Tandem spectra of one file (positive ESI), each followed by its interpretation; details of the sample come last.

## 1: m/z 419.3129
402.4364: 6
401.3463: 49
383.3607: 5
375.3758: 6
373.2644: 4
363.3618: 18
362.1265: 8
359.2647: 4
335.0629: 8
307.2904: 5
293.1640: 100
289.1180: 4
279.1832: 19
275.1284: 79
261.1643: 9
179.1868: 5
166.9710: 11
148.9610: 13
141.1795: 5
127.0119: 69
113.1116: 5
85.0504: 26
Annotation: Best ion formula, uncertain: C26H43O4+. This scan alone may not settle the call. Much of the strong signal is not assigned to this ion. Elutes at 36.9 min.

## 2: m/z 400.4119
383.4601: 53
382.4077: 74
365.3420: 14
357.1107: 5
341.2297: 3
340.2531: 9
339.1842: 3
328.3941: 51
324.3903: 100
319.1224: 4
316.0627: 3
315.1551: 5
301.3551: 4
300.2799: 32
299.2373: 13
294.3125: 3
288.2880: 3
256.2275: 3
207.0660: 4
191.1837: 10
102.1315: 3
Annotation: Best ion formula, uncertain: C25H54NO2+. This scan alone may not settle the call. Elutes at 36.9 min.

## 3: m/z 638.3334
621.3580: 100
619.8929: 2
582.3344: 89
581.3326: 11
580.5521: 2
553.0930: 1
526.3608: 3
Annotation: Best ion formula, uncertain: C33H54NO7P2+. This ion alone may not settle the call. Much of the strong signal is not assigned to this ion. Elutes at 37.0 min.

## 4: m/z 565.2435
565.2459: 27 = C29H43O7P2+ precursor
509.1831: 100 = C25H35O7P2+ (C4H8 lost)
453.1208: 58 = C21H27O7P2+
397.0590: 12 = C17H19O7P2+
377.0903: 9 = C15H23O7P2+
335.1758: 15 = C19H28O3P+
321.0274: 2
297.1234: 8 = C15H22O4P+
279.1134: 56 = C15H20O3P+
271.2047: 31 = C19H27O+
243.1735: 5 = C17H23O+
241.0619: 7 = C11H14O4P+
231.0766: 2
223.0511: 65 = C11H12O3P+
215.1422: 27 = C15H19O+
213.1630: 6 = C16H21+
205.0412: 2
197.1319: 2
193.0407: 4
187.1118: 2
175.0151: 2
159.0798: 8 = C11H11O+
Annotation: Best ion formula, uncertain: C29H43O7P2+. Confidence 0.58. Elutes at 37.1 min.

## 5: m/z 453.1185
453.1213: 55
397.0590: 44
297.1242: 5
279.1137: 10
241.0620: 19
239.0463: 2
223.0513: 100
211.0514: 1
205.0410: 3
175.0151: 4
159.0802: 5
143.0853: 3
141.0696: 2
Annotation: Mass differences fit C4H8 to 397.0590. Ranked ion formulas (unconfirmed): C21H27O7P2+ (score 0.12, explains 100%). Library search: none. Elutes at 37.3 min.

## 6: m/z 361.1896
361.1914: 38 = C21H30O3P+ precursor
305.1290: 100 = C17H22O3P+ (C4H8 lost)
249.0665: 86 = C13H14O3P+
Annotation: Best ion formula, uncertain: C21H30O3P+. Confidence 0.63. Elutes at 37.4 min.
Candidates for C21H29O3P [M+H]+, with the chance of each: CC(C)(C)c1ccc(OP(C)(=O)Oc2ccc(C(C)(C)C)cc2)cc1 (0.19); CC(C)(C)c1ccccc1OP(C)(=O)Oc1ccccc1C(C)(C)C (in silico) (0.03); other (0.78)

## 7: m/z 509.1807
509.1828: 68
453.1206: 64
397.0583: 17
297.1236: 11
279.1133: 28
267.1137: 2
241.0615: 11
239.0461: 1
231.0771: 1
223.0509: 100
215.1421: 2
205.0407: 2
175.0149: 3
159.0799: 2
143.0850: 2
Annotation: Reads as metal adduct ion. Confidence 0.66. Elutes at 37.5 min.

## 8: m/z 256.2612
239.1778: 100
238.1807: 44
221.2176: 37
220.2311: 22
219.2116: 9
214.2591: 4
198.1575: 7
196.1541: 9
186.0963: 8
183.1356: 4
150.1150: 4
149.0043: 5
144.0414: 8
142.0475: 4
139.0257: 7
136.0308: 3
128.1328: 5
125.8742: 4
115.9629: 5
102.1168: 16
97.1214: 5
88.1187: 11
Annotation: Best ion formula, uncertain: C16H34NO+. This scan alone may not settle the call. Much of the strong signal is not assigned to this ion. Elutes at 37.8 min.

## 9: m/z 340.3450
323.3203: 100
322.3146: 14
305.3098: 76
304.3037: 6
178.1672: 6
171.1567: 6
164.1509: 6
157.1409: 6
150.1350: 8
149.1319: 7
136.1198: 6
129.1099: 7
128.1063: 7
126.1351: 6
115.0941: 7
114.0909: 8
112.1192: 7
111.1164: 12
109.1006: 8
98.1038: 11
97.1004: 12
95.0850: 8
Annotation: Mass differences fit NH3 to 323.3203, H2O + NH3 to 305.3098. Low-mass fragments fit 128.1063 C7H14NO+, 114.0909 C6H12NO+, 111.1164 C8H15+, 109.1006 C8H13+, 97.1004 C7H13+, 95.0850 C7H11+. No formula scored well. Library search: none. Elutes at 37.8 min.

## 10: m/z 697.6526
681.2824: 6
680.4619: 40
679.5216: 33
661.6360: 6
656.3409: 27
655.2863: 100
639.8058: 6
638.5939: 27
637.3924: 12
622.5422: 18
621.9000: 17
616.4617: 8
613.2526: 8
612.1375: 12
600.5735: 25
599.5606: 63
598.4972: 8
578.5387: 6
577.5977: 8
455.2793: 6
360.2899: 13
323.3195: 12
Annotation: Best ion formula, uncertain: C44H86N2NaO2+. This ion alone may not settle the call. Much of the strong signal is not assigned to this ion. Elutes at 37.8 min.

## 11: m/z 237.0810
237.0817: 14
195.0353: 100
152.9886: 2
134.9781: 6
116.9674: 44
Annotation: Probably not a sample metabolite as such: calcium adduct ion, CaC8H21O3S+. Confidence 0.93. Elutes at 37.8 min.

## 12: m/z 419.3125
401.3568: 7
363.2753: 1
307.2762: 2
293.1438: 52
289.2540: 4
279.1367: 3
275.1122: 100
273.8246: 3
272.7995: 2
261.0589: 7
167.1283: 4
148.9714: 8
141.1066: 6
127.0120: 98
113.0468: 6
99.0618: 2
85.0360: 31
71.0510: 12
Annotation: Ion formula C26H43O4+; adduct and structure open. This scan alone may not settle the call. Much of the strong signal is not assigned to this ion. Elutes at 37.9 min.

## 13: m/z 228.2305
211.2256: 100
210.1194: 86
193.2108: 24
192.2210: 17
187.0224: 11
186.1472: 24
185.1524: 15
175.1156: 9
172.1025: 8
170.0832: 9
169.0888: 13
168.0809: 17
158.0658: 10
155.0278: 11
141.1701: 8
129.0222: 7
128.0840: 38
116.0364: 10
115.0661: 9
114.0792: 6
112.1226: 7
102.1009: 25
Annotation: Best ion formula, uncertain: C14H30NO+. Much of the strong signal is not assigned to this ion. Elutes at 38.0 min.

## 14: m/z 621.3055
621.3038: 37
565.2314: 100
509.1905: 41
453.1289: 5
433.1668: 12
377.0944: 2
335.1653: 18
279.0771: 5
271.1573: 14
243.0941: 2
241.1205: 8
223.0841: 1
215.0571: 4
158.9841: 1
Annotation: Ion formula C33H51O7P2+; adduct and structure open. This scan alone may not settle the call. Much of the strong signal is not assigned to this ion. Elutes at 38.1 min.

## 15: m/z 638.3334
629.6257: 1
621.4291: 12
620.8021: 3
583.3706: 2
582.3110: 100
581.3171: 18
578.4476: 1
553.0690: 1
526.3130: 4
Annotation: Best ion formula, uncertain: C33H54NO7P2+. This ion alone may not settle the call. Elutes at 38.1 min.

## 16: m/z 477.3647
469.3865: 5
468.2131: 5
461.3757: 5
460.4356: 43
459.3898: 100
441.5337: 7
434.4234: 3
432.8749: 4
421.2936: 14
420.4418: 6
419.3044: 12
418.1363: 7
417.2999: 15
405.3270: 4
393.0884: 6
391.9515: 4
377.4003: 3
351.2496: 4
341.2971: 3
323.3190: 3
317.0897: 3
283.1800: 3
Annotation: Best ion formula, uncertain: C28H49N2O4+. This scan alone may not settle the call. Elutes at 38.1 min.

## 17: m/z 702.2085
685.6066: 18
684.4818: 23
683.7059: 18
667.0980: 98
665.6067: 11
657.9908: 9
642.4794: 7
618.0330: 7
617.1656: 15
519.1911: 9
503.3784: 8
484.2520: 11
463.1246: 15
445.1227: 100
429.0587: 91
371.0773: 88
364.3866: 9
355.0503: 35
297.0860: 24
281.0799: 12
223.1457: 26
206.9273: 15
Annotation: Reads as siloxane background ion. This scan alone may not settle the call. Confidence 0.93. Elutes at 38.2 min.

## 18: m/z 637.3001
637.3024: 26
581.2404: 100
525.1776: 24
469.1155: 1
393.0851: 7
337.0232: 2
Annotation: Mass differences fit C4H8 to 581.2404. Ranked ion formulas (unconfirmed): C29H49O15+ (score 0.42, explains 100%); C27H50NaO15+ (score 0.09, explains 100%). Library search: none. Elutes at 38.4 min.

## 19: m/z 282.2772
282.2780: 100 = C18H36NO+ precursor
265.2518: 32 = C18H33O+ (NH3 lost)
247.2411: 35 = C18H31+ (H2O + NH3 lost)
177.1632: 5
170.1534: 4 = C10H20NO+
163.1477: 8
156.1379: 5 = C9H18NO+
149.1321: 10 = C11H17+
142.1222: 7 = C8H16NO+
139.1114: 5 = C9H15O+
135.1164: 11 = C10H15+
128.1066: 8 = C7H14NO+
125.0956: 5 = C8H13O+
123.1164: 5 = C9H15+
121.1008: 7 = C9H13+
114.0908: 11 = C6H12NO+
111.1163: 10 = C8H15+
111.0800: 4 = C7H11O+
109.1007: 6 = C8H13+
100.0751: 6 = C5H10NO+
97.1006: 13 = C7H13+
95.0849: 8 = C7H11+
Annotation: Tentatively the lipid FA 18:1 amide (C18H35NO, [M+H]+). Confidence 0.61. Elutes at 38.5 min.

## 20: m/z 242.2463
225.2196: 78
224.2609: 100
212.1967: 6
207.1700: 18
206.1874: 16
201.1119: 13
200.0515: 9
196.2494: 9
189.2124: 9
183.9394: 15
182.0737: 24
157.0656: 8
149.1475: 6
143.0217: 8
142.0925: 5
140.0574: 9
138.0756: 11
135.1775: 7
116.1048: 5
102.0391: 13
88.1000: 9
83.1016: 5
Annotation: Best ion formula, uncertain: C15H32NO+. Much of the strong signal is not assigned to this ion. Elutes at 38.5 min.

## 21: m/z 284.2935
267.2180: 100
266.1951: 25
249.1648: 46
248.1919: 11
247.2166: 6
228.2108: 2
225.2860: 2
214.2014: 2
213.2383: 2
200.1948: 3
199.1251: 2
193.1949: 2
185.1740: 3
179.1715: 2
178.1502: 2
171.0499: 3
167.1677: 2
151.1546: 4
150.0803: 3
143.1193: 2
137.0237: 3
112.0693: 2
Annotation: Best ion formula, uncertain: C18H38NO+. This scan alone may not settle the call. Much of the strong signal is not assigned to this ion. Elutes at 38.6 min.

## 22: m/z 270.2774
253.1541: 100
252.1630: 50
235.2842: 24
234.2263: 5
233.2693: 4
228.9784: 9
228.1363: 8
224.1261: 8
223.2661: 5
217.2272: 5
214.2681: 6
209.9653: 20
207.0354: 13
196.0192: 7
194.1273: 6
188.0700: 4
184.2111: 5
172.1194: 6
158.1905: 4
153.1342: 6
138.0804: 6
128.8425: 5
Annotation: Best ion formula, uncertain: C17H36NO+. This scan alone may not settle the call. Much of the strong signal is not assigned to this ion. Elutes at 38.6 min.

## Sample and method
Source: Homo sapiens
Acquired on: LTQ Orbitrap Velos
Material: Calu-3 2B4 cells
Time: 24 hours
Method: lipidomics, positive mode
Treatment: MERS-CoV delta4b mutant infection
Study: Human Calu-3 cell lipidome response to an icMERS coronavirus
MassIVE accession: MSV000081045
